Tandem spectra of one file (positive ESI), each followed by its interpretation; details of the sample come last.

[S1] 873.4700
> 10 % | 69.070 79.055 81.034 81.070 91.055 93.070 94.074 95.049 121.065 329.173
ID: Low-mass fragments fit 95.049 C6H7O+, 93.070 C7H9+, 91.055 C7H7+, 81.070 C6H9+, 81.034 C5H5O+, 79.055 C6H7+, 69.070 C5H9+. No confident formula. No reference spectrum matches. Retention time: 8.5 min.

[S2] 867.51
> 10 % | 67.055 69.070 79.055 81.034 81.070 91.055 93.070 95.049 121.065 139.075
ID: Low-mass fragments fit 95.049 C6H7O+, 93.070 C7H9+, 91.055 C7H7+, 81.070 C6H9+, 81.034 C5H5O+, 79.055 C6H7+, 69.070 C5H9+, 67.055 C5H7+. No confident formula. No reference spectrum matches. Retention time: 8.5 min.

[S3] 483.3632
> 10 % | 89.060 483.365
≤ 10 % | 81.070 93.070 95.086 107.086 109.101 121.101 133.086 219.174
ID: Low-mass fragments fit 109.101 C8H13+, 107.086 C8H11+, 95.086 C7H11+, 93.070 C7H9+, 89.060 C4H9O2+, 81.070 C6H9+. No confident formula. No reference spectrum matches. Retention time: 8.5 min.

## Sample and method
Sample origin: Euphorbiaceae
Mass spectrometer: Q-Exactive Plus
Preparation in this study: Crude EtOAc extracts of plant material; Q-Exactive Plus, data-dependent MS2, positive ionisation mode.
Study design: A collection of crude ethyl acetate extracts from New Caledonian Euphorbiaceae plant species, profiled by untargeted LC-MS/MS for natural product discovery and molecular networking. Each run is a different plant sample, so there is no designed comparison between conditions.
Extract: ethyl acetate
Setting: New Caledonia
Material: plant crude extract
Method: Q-Exactive Plus, ddMS2, positive mode
Data set: New Caledonian Euphorbiaceae part1
